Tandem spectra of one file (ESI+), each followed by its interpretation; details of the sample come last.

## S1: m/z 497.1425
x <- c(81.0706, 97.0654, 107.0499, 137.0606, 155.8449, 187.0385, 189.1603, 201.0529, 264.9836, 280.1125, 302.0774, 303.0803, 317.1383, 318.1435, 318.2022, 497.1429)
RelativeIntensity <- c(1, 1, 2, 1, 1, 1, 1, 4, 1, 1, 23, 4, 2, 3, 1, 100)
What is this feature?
Best ion formula, uncertain: C24H26NaO10+. Estimated probability 0.52. RT = 12.8 min.
Peak formulas, by exact mass: m/z 497.1429 C24H26NaO10+ (precursor) | m/z 317.1383 C16H22NaO5+ (C8H4O5 lost) | m/z 302.0774 C14H15NaO6+• | m/z 201.0529 C10H10NaO3+ | m/z 187.0385 C9H8NaO3+ | m/z 137.0606 C8H9O2+ | m/z 107.0499 C7H7O+ | m/z 97.0654 C6H9O+ | m/z 81.0706 C6H9+

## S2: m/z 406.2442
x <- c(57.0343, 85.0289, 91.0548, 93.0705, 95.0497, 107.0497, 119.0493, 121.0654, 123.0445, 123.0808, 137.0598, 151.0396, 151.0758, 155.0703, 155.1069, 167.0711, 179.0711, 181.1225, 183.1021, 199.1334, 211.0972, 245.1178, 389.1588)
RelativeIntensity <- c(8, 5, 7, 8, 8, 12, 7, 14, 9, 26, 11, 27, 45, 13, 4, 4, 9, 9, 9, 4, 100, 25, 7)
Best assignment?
Best ion formula, uncertain: C19H36NO8+. The call may need more than this one scan. Estimated probability 0.57. RT = 12.8 min.
Peak formulas, by exact mass: m/z 211.0972 C11H15O4+ (C8H21NO4 lost) | m/z 199.1334 C11H19O3+ | m/z 183.1021 C10H15O3+ | m/z 181.1225 C11H17O2+ | m/z 179.0711 C10H11O3+ | m/z 167.0711 C9H11O3+ | m/z 155.1069 C9H15O2+ | m/z 155.0703 C8H11O3+ | m/z 151.0758 C9H11O2+ | m/z 151.0396 C8H7O3+ | m/z 137.0598 C8H9O2+ | m/z 123.0808 C8H11O+ | m/z 123.0445 C7H7O2+ | m/z 121.0654 C8H9O+ | m/z 119.0493 C8H7O+ | m/z 107.0497 C7H7O+ | m/z 95.0497 C6H7O+ | m/z 93.0705 C7H9+ | m/z 91.0548 C7H7+ | m/z 85.0289 C4H5O2+ | m/z 57.0343 C3H5O+

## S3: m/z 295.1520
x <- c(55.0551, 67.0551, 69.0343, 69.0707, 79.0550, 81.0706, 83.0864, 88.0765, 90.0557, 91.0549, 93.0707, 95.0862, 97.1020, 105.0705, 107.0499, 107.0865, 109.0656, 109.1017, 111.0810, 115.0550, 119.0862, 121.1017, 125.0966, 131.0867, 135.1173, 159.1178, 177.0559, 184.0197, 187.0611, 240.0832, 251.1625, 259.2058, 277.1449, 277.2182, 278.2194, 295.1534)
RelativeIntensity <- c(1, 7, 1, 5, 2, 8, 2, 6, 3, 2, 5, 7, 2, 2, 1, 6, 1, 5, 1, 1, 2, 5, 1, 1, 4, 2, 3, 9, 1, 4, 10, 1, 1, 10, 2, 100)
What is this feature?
Best ion formula, uncertain: C14H24NaO5+. Another ion of the same compound would help confirm this. Estimated probability 0.88. RT = 12.8 min.
Peak formulas, by exact mass: m/z 295.1534 C14H24NaO5+ (precursor) | m/z 251.1625 C13H24NaO3+ (CO2 lost) | m/z 187.0611 C8H11O5+ (C6H13Na lost) | m/z 159.1178 C12H15+ (C2H9NaO5 lost) | m/z 135.1173 C10H15+ (C4H9NaO5 lost) | m/z 131.0867 C10H11+ (C4H13NaO5 lost) | m/z 125.0966 C8H13O+ (C6H11NaO4 lost) | m/z 121.1017 C9H13+ (C5H11NaO5 lost) | m/z 119.0862 C9H11+ (C5H13NaO5 lost) | m/z 115.0550 C9H7+ (C5H17NaO5 lost) | m/z 111.0810 C7H11O+ (C7H13NaO4 lost) | m/z 109.1017 C8H13+ (C6H11NaO5 lost) | m/z 109.0656 C7H9O+ (C7H15NaO4 lost) | m/z 107.0865 C8H11+ (C6H13NaO5 lost) | m/z 107.0499 C7H7O+ (C7H17NaO4 lost) | m/z 105.0705 C8H9+ (C6H15NaO5 lost) | m/z 97.1020 C7H13+ (C7H11NaO5 lost) | m/z 95.0862 C7H11+ | m/z 93.0707 C7H9+ | m/z 91.0549 C7H7+ | m/z 83.0864 C6H11+ | m/z 81.0706 C6H9+ | m/z 79.0550 C6H7+ | m/z 69.0707 C5H9+ | m/z 69.0343 C4H5O+ | m/z 67.0551 C5H7+ | m/z 55.0551 C4H7+

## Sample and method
Sample origin: Cyrtopodium glutiniferum
Acquired on: Q Exactive Plus
Preparation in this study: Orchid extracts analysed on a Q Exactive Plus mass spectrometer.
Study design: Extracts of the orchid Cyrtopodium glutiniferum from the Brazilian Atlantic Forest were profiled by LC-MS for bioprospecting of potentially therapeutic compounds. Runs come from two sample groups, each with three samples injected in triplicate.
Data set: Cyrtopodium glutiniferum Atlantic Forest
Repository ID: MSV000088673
